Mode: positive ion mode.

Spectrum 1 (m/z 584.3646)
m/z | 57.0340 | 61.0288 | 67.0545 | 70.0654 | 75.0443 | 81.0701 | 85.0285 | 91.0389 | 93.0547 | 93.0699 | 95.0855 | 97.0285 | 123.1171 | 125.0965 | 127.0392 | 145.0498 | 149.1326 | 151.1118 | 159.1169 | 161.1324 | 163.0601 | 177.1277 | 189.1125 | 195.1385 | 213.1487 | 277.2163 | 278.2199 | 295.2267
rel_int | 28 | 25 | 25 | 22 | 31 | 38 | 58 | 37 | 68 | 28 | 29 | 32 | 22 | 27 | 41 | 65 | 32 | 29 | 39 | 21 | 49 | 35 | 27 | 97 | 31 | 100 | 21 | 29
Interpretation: Tentative composition C27H54NO12+. Confidence 0.74. Retention 3.4 min.
Peak assignments: 57.0340 = C3H5O+ | 61.0288 = C2H5O2+ | 67.0545 = C5H7+ | 75.0443 = C3H7O2+ | 81.0701 = C6H9+ | 85.0285 = C4H5O2+ | 91.0389 = C3H7O3+ | 93.0547 = C3H9O3+ | 93.0699 = C7H9+ | 95.0855 = C7H11+ | 97.0285 = C5H5O2+ | 123.1171 = C9H15+ | 125.0965 = C8H13O+ | 127.0392 = C6H7O3+ | 145.0498 = C6H9O4+ | 149.1326 = C11H17+ | 151.1118 = C10H15O+ | 159.1169 = C12H15+ | 161.1324 = C12H17+ | 163.0601 = C6H11O5+ | 177.1277 = C12H17O+ | 189.1125 = C9H17O4+ | 195.1385 = C12H19O2+ | 213.1487 = C12H21O3+ | 277.2163 = C18H29O2+ | 295.2267 = C18H31O3+

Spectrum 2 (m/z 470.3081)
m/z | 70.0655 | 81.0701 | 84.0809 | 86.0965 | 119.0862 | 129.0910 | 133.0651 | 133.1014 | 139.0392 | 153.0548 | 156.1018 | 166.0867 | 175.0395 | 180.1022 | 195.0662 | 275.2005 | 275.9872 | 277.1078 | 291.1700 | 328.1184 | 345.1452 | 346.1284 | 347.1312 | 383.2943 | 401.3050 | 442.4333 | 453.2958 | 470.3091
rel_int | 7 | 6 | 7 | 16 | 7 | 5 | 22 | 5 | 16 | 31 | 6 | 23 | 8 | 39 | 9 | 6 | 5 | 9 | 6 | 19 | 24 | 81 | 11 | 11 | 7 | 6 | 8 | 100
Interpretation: Fragments with one fitting formula: 166.0867 C9H12NO2+, 156.1018 C8H14NO2+, 153.0548 C8H9O3+, 139.0392 C7H7O3+, 133.1014 C10H13+, 129.0910 C7H13O2+, 119.0862 C9H11+, 86.0965 C5H12N+, 84.0809 C5H10N+, 81.0701 C6H9+, 70.0655 C4H8N+. Commonly read as 86.0965 (leucine or isoleucine immonium), though other structures fit. Retention 3.4 min.

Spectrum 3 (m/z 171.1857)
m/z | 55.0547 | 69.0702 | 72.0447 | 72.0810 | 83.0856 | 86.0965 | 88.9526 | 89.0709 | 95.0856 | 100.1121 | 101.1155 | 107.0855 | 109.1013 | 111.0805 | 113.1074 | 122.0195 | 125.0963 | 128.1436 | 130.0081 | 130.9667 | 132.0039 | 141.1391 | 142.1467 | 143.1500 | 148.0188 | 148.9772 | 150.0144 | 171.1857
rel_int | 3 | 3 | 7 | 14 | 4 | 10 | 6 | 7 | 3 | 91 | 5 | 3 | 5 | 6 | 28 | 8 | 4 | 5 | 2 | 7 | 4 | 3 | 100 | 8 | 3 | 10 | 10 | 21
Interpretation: C10H23N2+; most likely C10H22N2 as [M+H]+. No structure assigned. Confidence 0.87. Retention 3.4 min.
Peak assignments: 72.0810 = C4H10N+ (C6H13N lost) | 83.0856 = C6H11+ (C4H12N2 lost) | 86.0965 = C5H12N+ (C5H11N lost) | 100.1121 = C6H14N+ (C4H9N lost) | 113.1074 = C6H13N2+ (C4H10 lost) | 128.1436 = C8H18N+ (C2H5N lost) | 171.1857 = C10H23N2+ precursor
Possible structures for C10H22N2 [M+H]+ (probability): N,N,N',N'-tetraethylethene-1,2-diamine, CCN(C=CN(CC)CC)CC, p=0.15 | other, p=0.85

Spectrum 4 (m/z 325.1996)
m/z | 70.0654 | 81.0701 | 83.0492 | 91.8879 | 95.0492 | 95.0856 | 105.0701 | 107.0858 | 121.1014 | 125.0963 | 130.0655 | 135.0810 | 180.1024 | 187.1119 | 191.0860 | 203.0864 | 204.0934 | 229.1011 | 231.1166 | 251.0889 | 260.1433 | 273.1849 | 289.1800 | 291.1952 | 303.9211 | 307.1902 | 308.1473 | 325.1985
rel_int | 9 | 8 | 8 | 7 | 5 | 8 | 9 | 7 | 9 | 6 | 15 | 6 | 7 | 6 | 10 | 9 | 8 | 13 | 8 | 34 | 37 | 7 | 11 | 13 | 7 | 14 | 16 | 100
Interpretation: Neutral losses: H2O to 307.1902. Fragments with one fitting formula: 135.0810 C9H11O+, 130.0655 C9H8N+, 125.0963 C8H13O+, 121.1014 C9H13+, 107.0858 C8H11+, 105.0701 C8H9+, 95.0856 C7H11+, 95.0492 C6H7O+, 83.0492 C5H7O+, 81.0701 C6H9+, 70.0654 C4H8N+. Commonly read as 130.0655 (indole methylene), 70.0654 (proline immonium), though other structures fit. Retention 3.5 min.

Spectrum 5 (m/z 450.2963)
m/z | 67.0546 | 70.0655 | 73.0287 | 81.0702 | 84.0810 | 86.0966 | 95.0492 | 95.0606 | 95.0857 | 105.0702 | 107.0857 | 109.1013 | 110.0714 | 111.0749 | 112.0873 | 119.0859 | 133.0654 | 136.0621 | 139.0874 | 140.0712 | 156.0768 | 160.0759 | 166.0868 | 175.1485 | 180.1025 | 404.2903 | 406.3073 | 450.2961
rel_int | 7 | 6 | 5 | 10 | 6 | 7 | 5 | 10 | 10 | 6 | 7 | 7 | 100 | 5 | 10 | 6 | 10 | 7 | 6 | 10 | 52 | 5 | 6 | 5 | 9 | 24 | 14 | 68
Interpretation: C24H40N3O5+; most likely C24H39N3O5 as [M+H]+. No structure assigned. Likely class: Carboxylic acids and derivatives. A better scan would help confirm this. Confidence 0.87. Retention 3.5 min.
Peak assignments: 67.0546 = C5H7+ | 70.0655 = C4H8N+ | 73.0287 = C3H5O2+ | 81.0702 = C6H9+ | 84.0810 = C5H10N+ | 86.0966 = C5H12N+ | 95.0492 = C6H7O+ | 95.0606 = C5H7N2+ | 95.0857 = C7H11+ | 105.0702 = C8H9+ | 107.0857 = C8H11+ | 109.1013 = C8H13+ | 110.0714 = C5H8N3+ | 112.0873 = C5H10N3+ | 119.0859 = C9H11+ | 133.0654 = C9H9O+ | 139.0874 = C7H11N2O+ | 140.0712 = C7H10NO2+ | 156.0768 = C6H10N3O2+ | 160.0759 = C10H10NO+ | 166.0868 = C9H12NO2+ | 175.1485 = C13H19+ | 180.1025 = C10H14NO2+ | 404.2903 = C23H38N3O3+ (CH2O2 lost) | 406.3073 = C23H40N3O3+ (CO2 lost) | 450.2961 = C24H40N3O5+ precursor

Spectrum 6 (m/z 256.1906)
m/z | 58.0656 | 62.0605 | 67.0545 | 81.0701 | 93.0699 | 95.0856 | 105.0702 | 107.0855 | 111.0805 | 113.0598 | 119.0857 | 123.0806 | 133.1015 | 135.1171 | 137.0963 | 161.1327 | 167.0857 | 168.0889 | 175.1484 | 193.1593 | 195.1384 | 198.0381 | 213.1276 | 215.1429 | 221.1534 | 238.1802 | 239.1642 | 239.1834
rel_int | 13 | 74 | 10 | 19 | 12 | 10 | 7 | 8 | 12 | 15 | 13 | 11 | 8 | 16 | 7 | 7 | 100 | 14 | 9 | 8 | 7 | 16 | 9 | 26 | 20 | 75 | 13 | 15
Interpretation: Tentative composition C14H26NO3+. Confidence 0.56. Retention 3.5 min.
Peak assignments: 58.0656 = C3H8N+ (C11H18O3 lost) | 62.0605 = C2H8NO+ (C12H18O2 lost) | 67.0545 = C5H7+ (C9H19NO3 lost) | 81.0701 = C6H9+ (C8H17NO3 lost) | 93.0699 = C7H9+ (C7H17NO3 lost) | 95.0856 = C7H11+ (C7H15NO3 lost) | 105.0702 = C8H9+ (C6H17NO3 lost) | 107.0855 = C8H11+ (C6H15NO3 lost) | 111.0805 = C7H11O+ (C7H15NO2 lost) | 113.0598 = C6H9O2+ (C8H17NO lost) | 119.0857 = C9H11+ (C5H15NO3 lost) | 123.0806 = C8H11O+ (C6H15NO2 lost) | 133.1015 = C10H13+ (C4H13NO3 lost) | 135.1171 = C10H15+ (C4H11NO3 lost) | 137.0963 = C9H13O+ (C5H13NO2 lost) | 161.1327 = C12H17+ (C2H9NO3 lost) | 175.1484 = C13H19+ (CH7NO3 lost) | 193.1593 = C13H21O+ (CH5NO2 lost) | 195.1384 = C12H19O2+ (C2H7NO lost) | 221.1534 = C14H21O2+ (H2O + NH3 lost) | 238.1802 = C14H24NO2+ (H2O lost) | 239.1642 = C14H23O3+ (NH3 lost)

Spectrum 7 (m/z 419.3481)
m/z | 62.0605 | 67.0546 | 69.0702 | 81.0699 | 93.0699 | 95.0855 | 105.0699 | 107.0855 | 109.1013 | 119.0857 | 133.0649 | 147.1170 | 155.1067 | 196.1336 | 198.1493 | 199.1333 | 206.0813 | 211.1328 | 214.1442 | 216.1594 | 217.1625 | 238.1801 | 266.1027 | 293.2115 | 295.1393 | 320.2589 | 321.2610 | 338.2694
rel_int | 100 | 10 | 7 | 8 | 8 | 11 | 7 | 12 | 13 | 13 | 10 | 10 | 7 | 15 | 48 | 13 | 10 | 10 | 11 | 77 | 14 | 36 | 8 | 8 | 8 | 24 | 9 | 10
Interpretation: Candidate ion formulas, none certain: C22H47N2O5+ (85% of fragment height). Fragments with one fitting formula: 155.1067 C9H15O2+, 147.1170 C11H15+, 119.0857 C9H11+, 109.1013 C8H13+, 107.0855 C8H11+, 105.0699 C8H9+, 95.0855 C7H11+, 93.0699 C7H9+, 81.0699 C6H9+, 69.0702 C5H9+, 67.0546 C5H7+, 62.0605 C2H8NO+. Retention 3.5 min.

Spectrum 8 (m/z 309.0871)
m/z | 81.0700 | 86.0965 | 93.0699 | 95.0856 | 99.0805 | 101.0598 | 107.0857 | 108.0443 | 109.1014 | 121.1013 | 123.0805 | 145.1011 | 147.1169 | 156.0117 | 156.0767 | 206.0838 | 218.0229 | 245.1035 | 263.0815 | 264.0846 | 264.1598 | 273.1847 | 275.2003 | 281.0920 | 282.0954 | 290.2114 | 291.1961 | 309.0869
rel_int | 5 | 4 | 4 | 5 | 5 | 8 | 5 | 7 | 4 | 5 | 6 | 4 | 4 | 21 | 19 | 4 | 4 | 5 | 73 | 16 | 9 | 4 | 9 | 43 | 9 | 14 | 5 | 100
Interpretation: Likely Flazin, O=C(O)c1cc2c([nH]c3ccccc32)c(-c2ccc(CO)o2)n1 (C17H12N2O4, [M+H]+). Confidence 0.75. Retention 3.5 min.
Peak assignments: 108.0443 = C6H6NO+ | 263.0815 = C16H11N2O2+ (CH2O2 lost) | 281.0920 = C16H13N2O3+ (CO lost) | 309.0869 = C17H13N2O4+ precursor
Possible structures for C17H12N2O4 [M+H]+ (probability): Flazin, O=C(O)c1cc2c([nH]c3ccccc32)c(-c2ccc(CO)o2)n1, p=0.75 | other, p=0.25

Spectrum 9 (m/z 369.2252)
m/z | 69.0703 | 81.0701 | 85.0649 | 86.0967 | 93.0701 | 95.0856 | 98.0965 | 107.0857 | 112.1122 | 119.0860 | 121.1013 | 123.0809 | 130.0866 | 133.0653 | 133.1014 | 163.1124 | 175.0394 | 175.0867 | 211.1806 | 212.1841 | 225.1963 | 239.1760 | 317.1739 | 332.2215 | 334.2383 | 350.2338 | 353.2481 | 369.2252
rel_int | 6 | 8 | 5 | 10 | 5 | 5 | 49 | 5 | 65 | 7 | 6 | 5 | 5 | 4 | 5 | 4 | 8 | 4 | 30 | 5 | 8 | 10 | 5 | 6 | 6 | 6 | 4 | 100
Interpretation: Fragments with one fitting formula: 163.1124 C11H15O+, 133.1014 C10H13+, 130.0866 C6H12NO2+, 123.0809 C8H11O+, 121.1013 C9H13+, 119.0860 C9H11+, 112.1122 C7H14N+, 107.0857 C8H11+, 98.0965 C6H12N+, 95.0856 C7H11+, 93.0701 C7H9+, 86.0967 C5H12N+, 85.0649 C5H9O+, 81.0701 C6H9+, 69.0703 C5H9+. Retention 3.5 min.

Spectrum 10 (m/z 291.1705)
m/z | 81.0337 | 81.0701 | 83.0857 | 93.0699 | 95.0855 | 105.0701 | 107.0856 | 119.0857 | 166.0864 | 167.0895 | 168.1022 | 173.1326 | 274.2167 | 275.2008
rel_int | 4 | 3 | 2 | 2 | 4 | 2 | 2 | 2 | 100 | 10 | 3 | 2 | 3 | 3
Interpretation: Tentative composition C16H23N2O3+. A better scan would help confirm this. Confidence 0.74. Retention 3.5 min.
Peak assignments: 166.0864 = C9H12NO2+ (C7H11NO lost)

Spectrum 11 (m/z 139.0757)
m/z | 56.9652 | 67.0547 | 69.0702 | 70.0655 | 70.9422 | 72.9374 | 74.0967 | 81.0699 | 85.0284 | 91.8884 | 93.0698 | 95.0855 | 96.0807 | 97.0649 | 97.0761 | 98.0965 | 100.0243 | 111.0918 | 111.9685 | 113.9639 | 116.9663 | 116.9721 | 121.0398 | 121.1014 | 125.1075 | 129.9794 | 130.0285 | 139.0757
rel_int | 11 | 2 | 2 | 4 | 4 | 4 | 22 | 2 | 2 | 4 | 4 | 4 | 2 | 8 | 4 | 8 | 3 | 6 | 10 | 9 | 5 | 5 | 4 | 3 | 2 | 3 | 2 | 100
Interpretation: Neutral losses: C2H2O to 97.0649, CO2 to 95.0855, CH2O2 to 93.0698. Fragments with one fitting formula: 97.0761 C5H9N2+, 97.0649 C6H9O+, 95.0855 C7H11+, 93.0698 C7H9+, 85.0284 C4H5O2+, 81.0699 C6H9+, 74.0967 C4H12N+, 70.0655 C4H8N+, 69.0702 C5H9+, 67.0547 C5H7+. Commonly read as 70.0655 (proline immonium), though other structures fit. Retention 3.5 min.

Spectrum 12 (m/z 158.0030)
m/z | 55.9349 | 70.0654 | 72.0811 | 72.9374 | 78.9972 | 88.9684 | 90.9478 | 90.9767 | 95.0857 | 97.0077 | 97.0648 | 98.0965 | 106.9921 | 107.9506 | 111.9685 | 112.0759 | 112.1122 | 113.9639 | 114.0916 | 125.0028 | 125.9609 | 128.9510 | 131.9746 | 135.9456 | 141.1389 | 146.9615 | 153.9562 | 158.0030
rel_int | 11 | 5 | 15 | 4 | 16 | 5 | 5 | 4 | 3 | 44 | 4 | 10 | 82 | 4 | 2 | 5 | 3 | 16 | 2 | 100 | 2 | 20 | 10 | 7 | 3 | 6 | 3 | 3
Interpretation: Not annotated. Retention 3.5 min.

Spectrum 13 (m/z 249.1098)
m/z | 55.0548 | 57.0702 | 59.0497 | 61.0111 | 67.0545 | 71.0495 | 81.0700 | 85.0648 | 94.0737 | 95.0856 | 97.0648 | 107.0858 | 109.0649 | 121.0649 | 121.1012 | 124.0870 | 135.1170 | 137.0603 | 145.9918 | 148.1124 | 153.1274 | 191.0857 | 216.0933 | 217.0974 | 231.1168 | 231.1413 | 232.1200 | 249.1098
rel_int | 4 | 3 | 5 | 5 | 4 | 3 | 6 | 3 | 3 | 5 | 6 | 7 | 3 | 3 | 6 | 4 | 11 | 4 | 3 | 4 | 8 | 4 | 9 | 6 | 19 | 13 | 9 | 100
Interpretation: C12H18NaO4+; most likely C12H18O4 as [M+Na]+. No structure assigned. Another ion of the same compound would help confirm this. Confidence 0.85. Retention 3.6 min.
Peak assignments: 55.0548 = C4H7+ (C8H11NaO4 lost) | 57.0702 = C4H9+ (C8H9NaO4 lost) | 59.0497 = C3H7O+ (C9H11NaO3 lost) | 67.0545 = C5H7+ (C7H11NaO4 lost) | 71.0495 = C4H7O+ (C8H11NaO3 lost) | 81.0700 = C6H9+ (C6H9NaO4 lost) | 85.0648 = C5H9O+ (C7H9NaO3 lost) | 95.0856 = C7H11+ (C5H7NaO4 lost) | 97.0648 = C6H9O+ (C6H9NaO3 lost) | 107.0858 = C8H11+ (C4H7NaO4 lost) | 109.0649 = C7H9O+ (C5H9NaO3 lost) | 121.0649 = C8H9O+ (C4H9NaO3 lost) | 121.1012 = C9H13+ (C3H5NaO4 lost) | 135.1170 = C10H15+ (C2H3NaO4 lost) | 137.0603 = C8H9O2+ (C4H9NaO2 lost) | 153.1274 = C10H17O+ (C2HNaO3 lost) | 249.1098 = C12H18NaO4+ precursor

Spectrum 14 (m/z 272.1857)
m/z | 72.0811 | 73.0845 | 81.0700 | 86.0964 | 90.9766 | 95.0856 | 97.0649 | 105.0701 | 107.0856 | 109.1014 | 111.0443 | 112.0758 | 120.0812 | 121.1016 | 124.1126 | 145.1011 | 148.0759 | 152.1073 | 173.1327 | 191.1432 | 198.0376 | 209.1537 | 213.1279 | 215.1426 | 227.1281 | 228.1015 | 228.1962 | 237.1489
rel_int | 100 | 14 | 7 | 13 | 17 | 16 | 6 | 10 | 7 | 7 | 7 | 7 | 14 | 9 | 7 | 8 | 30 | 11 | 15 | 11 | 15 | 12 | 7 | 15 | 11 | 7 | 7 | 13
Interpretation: Tentative composition C14H26NO4+. Confidence 0.55. Retention 3.6 min.
Peak assignments: 72.0811 = C4H10N+ | 81.0700 = C6H9+ (C8H17NO4 lost) | 86.0964 = C5H12N+ (C9H14O4 lost) | 95.0856 = C7H11+ (C7H15NO4 lost) | 97.0649 = C6H9O+ (C8H17NO3 lost) | 105.0701 = C8H9+ (C6H17NO4 lost) | 107.0856 = C8H11+ (C6H15NO4 lost) | 109.1014 = C8H13+ (C6H13NO4 lost) | 111.0443 = C6H7O2+ (C8H19NO2 lost) | 112.0758 = C6H10NO+ (C8H16O3 lost) | 120.0812 = C8H10N+ (C6H16O4 lost) | 121.1016 = C9H13+ (C5H13NO4 lost) | 124.1126 = C8H14N+ (C6H12O4 lost) | 145.1011 = C11H13+ (C3H13NO4 lost) | 148.0759 = C9H10NO+ (C5H16O3 lost) | 152.1073 = C9H14NO+ (C5H12O3 lost) | 173.1327 = C13H17+ (CH9NO4 lost) | 191.1432 = C13H19O+ (CH7NO3 lost) | 209.1537 = C13H21O2+ (CH5NO2 lost) | 227.1281 = C12H19O4+ (C2H7N lost) | 228.1962 = C13H26NO2+ (CO2 lost) | 237.1489 = C14H21O3+ (H2O + NH3 lost)

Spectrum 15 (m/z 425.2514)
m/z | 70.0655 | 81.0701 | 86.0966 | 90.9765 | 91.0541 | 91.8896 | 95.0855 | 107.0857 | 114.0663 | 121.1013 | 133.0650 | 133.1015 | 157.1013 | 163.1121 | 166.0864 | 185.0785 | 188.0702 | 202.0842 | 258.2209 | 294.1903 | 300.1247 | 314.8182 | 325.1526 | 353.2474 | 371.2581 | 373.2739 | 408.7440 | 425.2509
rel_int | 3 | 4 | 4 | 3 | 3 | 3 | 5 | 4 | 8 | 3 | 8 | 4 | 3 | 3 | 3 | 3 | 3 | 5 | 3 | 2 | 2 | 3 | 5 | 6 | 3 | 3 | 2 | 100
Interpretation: Fragments with one fitting formula: 163.1121 C11H15O+, 157.1013 C12H13+, 133.1015 C10H13+, 121.1013 C9H13+, 114.0663 C4H8N3O+, 107.0857 C8H11+, 95.0855 C7H11+, 91.0541 C7H7+, 86.0966 C5H12N+, 81.0701 C6H9+, 70.0655 C4H8N+. Commonly read as 91.0541 (benzyl or tropylium), 86.0966 (leucine or isoleucine immonium), 70.0655 (proline immonium), though other structures fit. Retention 3.6 min.

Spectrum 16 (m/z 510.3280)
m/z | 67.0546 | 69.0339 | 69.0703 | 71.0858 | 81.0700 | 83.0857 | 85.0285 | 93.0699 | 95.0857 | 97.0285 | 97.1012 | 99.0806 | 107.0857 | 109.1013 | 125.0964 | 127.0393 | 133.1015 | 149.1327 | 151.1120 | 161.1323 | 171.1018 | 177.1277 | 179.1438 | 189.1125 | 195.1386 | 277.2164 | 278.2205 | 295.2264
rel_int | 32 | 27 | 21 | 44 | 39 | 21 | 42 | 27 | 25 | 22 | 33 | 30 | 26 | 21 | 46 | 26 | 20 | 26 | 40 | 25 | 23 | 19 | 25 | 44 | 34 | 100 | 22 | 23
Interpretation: C24H48NO10+; most likely C24H44O10 as [M+NH4]+. No structure assigned. Confidence 0.88. Retention 3.6 min.
Peak assignments: 67.0546 = C5H7+ | 69.0339 = C4H5O+ | 69.0703 = C5H9+ | 71.0858 = C5H11+ | 81.0700 = C6H9+ | 83.0857 = C6H11+ | 85.0285 = C4H5O2+ | 93.0699 = C7H9+ | 95.0857 = C7H11+ | 97.0285 = C5H5O2+ | 97.1012 = C7H13+ | 99.0806 = C6H11O+ | 107.0857 = C8H11+ | 109.1013 = C8H13+ | 125.0964 = C8H13O+ | 127.0393 = C6H7O3+ | 133.1015 = C10H13+ | 149.1327 = C11H17+ | 151.1120 = C10H15O+ | 161.1323 = C12H17+ | 171.1018 = C9H15O3+ | 177.1277 = C12H17O+ | 179.1438 = C12H19O+ | 189.1125 = C9H17O4+ | 195.1386 = C12H19O2+ | 277.2164 = C18H29O2+

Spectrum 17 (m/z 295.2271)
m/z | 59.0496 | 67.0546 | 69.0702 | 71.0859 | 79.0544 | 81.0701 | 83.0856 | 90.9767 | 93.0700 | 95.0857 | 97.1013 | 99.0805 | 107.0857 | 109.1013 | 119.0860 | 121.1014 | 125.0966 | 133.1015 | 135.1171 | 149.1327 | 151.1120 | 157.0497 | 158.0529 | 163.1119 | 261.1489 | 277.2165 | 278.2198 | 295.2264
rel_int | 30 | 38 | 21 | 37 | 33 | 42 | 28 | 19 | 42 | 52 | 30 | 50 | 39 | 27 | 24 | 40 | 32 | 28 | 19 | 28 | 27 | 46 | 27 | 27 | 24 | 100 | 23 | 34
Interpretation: Neutral losses: H2O to 277.2165. Fragments with one fitting formula: 163.1119 C11H15O+, 151.1120 C10H15O+, 149.1327 C11H17+, 135.1171 C10H15+, 133.1015 C10H13+, 125.0966 C8H13O+, 121.1014 C9H13+, 119.0860 C9H11+, 109.1013 C8H13+, 107.0857 C8H11+, 99.0805 C6H11O+, 97.1013 C7H13+, 95.0857 C7H11+, 93.0700 C7H9+, 83.0856 C6H11+, 81.0701 C6H9+, 79.0544 C6H7+, 71.0859 C5H11+, 69.0702 C5H9+, 67.0546 C5H7+, 59.0496 C3H7O+. Retention 3.6 min.

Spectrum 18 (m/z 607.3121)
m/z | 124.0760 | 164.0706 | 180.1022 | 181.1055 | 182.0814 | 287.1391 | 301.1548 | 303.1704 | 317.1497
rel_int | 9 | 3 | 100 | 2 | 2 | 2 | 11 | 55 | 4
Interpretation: Tentative composition C33H43N4O7+. Likely class: Tetrapyrroles and derivatives. Confidence 0.82. Retention 3.6 min.
Peak assignments: 124.0760 = C7H10NO+ | 180.1022 = C10H14NO2+ | 301.1548 = C17H21N2O3+ | 303.1704 = C17H23N2O3+

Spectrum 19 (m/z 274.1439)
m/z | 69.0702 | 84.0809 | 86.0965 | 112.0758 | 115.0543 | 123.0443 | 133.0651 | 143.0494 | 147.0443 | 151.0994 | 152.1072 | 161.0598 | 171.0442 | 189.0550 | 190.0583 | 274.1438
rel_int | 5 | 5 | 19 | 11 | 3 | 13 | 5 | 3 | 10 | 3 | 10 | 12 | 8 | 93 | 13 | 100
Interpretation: Tentatively O=C(C=CC=Cc1ccc(O)c(O)c1)N1CCCCC1 (C16H19NO3, [M+H]+). Likely class: Piperidines. Confidence 0.66. Retention 3.6 min.
Peak assignments: 69.0702 = C5H9+ | 84.0809 = C5H10N+ (C11H10O3 lost) | 86.0965 = C5H12N+ (C11H8O3 lost) | 112.0758 = C6H10NO+ (C10H10O2 lost) | 123.0443 = C7H7O2+ (C9H13NO lost) | 133.0651 = C9H9O+ (C7H11NO2 lost) | 147.0443 = C9H7O2+ (C7H13NO lost) | 152.1072 = C9H14NO+ (C7H6O2 lost) | 161.0598 = C10H9O2+ (C6H11NO lost) | 171.0442 = C11H7O2+ (C5H13NO lost) | 189.0550 = C11H9O3+ (C5H11N lost) | 274.1438 = C16H20NO3+ precursor
Possible structures for C16H19NO3 [M+H]+ (probability): O=C(C=CC=Cc1ccc(O)c(O)c1)N1CCCCC1, p=0.66 | other, p=0.34
